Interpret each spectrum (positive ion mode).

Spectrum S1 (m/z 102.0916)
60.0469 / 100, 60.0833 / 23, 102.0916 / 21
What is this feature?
Best ion formula, uncertain: C5H12NO+. Much of the strong signal is not assigned to this ion. Observed at 3.1 min.

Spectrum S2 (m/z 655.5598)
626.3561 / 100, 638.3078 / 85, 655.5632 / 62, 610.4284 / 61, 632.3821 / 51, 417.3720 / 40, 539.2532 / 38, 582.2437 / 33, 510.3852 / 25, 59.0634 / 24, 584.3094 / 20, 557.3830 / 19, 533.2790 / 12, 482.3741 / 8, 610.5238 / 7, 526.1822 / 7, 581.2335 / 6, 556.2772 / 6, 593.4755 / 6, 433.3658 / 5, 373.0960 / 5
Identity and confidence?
Best ion formula, uncertain: C38H75N2O6+. Another ion of the same compound would help confirm this. Much of the strong signal is not assigned to this ion. Observed at 3.0 min.

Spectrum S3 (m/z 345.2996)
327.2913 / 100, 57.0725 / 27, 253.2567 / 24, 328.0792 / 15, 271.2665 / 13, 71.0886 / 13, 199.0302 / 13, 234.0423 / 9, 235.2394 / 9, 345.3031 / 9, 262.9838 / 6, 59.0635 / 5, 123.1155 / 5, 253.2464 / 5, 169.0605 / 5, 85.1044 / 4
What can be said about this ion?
Ion formula C20H41O4+; adduct and structure open. This scan alone may not settle the call. Observed at 3.1 min.

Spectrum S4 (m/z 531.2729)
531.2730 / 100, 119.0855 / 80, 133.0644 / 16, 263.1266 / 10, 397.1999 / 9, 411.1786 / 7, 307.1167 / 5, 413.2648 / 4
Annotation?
Best ion formula, uncertain: C33H39O6+. Another ion of the same compound would help confirm this. Observed at 3.1 min.

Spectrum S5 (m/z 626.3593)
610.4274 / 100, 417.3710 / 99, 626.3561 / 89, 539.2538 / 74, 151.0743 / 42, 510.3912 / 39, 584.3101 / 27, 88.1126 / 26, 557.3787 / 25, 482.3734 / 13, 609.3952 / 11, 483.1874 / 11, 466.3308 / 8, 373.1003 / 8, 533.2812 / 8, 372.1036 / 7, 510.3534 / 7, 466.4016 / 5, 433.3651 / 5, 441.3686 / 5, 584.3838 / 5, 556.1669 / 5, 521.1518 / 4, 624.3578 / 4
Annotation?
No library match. Formula: undetermined. Mass differences fit C3H6 to 584.3101. Low-mass fragments fit 88.1126 C5H14N+. Observed at 3.0 min.

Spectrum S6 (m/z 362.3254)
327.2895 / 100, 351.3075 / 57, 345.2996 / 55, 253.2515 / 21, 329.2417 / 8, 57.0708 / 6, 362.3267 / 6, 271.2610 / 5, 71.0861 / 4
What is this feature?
Assigned ions: 345.2996 C20H41O4+, 327.2895 C20H39O3+, 253.2515 C17H33O+. Probably MG 17:0, C20H40O4, as [M+NH4]+. Observed at 3.2 min.

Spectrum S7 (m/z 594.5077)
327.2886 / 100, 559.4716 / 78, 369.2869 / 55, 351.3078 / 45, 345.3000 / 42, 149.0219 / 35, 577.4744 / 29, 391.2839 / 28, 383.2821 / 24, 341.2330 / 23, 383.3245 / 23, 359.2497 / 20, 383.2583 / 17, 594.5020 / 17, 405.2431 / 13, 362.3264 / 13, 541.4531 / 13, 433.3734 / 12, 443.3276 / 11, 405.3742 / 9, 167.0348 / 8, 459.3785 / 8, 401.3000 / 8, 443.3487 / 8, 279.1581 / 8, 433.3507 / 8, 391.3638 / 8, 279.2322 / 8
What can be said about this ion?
Peaks explained: 559.4716 C36H63O4+, 345.3000 C20H41O4+, 341.2330 C19H33O5+, 327.2886 C20H39O3+. Best ion formula, uncertain: C36H68NO5+. Observed at 3.2 min.

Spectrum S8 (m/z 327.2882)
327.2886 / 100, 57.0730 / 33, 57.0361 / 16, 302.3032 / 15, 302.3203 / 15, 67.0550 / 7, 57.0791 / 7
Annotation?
Best ion formula, uncertain: C20H39O3+. This scan alone may not settle the call. Observed at 3.2 min.

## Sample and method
Sample: run type: pooled QC
Project: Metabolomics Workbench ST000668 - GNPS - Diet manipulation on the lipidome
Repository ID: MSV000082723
